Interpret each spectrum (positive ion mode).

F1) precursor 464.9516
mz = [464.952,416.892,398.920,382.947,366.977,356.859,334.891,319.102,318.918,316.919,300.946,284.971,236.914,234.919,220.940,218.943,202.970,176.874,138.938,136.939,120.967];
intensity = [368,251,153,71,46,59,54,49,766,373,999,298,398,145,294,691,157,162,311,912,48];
Likely inorganic or metal-containing ion. Observed at 0.4 min.

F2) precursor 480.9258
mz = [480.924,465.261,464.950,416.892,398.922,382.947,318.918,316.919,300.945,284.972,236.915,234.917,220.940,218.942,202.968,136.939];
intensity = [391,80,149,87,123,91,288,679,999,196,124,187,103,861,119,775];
Likely inorganic or metal-containing ion. Observed at 0.4 min.

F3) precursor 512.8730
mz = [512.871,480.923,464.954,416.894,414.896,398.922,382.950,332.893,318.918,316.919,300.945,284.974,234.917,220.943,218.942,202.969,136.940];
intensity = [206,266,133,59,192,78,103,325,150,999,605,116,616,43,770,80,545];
Likely inorganic or metal-containing ion. Observed at 0.4 min.

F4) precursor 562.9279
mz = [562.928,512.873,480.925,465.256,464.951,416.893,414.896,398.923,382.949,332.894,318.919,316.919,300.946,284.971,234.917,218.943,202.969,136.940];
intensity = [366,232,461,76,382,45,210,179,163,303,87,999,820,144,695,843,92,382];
Likely inorganic or metal-containing ion. Observed at 0.4 min.

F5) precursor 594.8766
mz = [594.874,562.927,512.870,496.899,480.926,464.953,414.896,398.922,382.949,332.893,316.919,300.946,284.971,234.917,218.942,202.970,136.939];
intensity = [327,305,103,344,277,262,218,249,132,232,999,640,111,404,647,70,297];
Likely inorganic or metal-containing ion. Observed at 0.5 min.

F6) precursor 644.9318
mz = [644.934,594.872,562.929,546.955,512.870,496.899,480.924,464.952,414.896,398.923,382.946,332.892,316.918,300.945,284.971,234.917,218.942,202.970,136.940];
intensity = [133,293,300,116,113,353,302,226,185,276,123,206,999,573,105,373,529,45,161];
Likely inorganic or metal-containing ion. Observed at 0.5 min.

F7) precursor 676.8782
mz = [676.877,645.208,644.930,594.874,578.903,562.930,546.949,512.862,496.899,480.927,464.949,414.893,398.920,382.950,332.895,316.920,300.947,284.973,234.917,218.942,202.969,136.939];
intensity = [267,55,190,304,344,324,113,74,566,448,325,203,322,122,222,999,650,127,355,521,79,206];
Likely inorganic or metal-containing ion. Observed at 0.5 min.

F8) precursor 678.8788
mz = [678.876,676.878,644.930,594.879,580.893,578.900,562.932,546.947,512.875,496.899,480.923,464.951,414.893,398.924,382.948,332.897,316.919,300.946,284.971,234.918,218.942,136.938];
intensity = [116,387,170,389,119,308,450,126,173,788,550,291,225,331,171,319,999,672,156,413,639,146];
Likely inorganic or metal-containing ion. Observed at 0.5 min.

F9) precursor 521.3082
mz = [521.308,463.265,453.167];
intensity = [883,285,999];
Ion formula probably C24H50KO9+. Another ion of the same compound would help confirm this. Observed at 0.5 min.

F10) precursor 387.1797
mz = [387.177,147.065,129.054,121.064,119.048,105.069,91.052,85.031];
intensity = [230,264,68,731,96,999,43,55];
[M+H]+ of C22H26O6; best candidate, uncertain: Cc1ccc(C2OC3COC(c4ccc(C)cc4)OC3C(C(O)CO)O2)cc1. Observed at 0.6 min.
Peak assignments: 105.069: C8H9+; 119.048: C8H7O+; 121.064: C8H9O+; 129.054: C6H9O3+; 147.065: C6H11O4+; 387.177: C22H27O6+ precursor
Chance of each structure for C22H26O6 [M+H]+: Cc1ccc(C2OC3COC(c4ccc(C)cc4)OC3C(C(O)CO)O2)cc1 (0.59); Cc1ccc(COC2OC3COC(c4ccc(C)cc4)OC3C(O)C2O)cc1 (0.05); not listed (0.36)

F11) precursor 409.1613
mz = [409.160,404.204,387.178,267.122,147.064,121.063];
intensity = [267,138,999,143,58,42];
The ion is C22H26NaO6+. Another ion of the same compound would help confirm this. Some main peaks are unassigned, so the spectrum may be mixed. Observed at 0.6 min.

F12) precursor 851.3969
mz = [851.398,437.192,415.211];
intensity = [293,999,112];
Ion formula probably C48H60NaO12+. This scan alone may not settle the call. Observed at 0.6 min.

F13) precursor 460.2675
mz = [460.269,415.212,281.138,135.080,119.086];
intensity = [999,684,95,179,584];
Ion formula probably C26H38NO6+. Observed at 0.6 min.
Peak assignments: 119.086: C9H11+; 135.080: C9H11O+; 281.138: C15H21O5+; 415.212: C24H31O6+ (C2H7N lost); 460.269: C26H38NO6+ precursor

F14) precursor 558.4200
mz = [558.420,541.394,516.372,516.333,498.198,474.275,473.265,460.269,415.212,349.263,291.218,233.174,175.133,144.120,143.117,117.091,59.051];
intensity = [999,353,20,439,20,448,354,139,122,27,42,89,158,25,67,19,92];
Ion formula probably C27H60NO10+. This scan alone may not settle the call. Observed at 0.6 min.

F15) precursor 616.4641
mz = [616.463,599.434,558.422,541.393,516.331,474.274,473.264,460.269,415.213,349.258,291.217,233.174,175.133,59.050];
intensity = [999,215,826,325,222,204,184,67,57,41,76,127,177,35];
Ion formula probably C30H66NO11+. Observed at 0.6 min.

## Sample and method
Organism: Homo sapiens
This injection: material: plasma
Dataset: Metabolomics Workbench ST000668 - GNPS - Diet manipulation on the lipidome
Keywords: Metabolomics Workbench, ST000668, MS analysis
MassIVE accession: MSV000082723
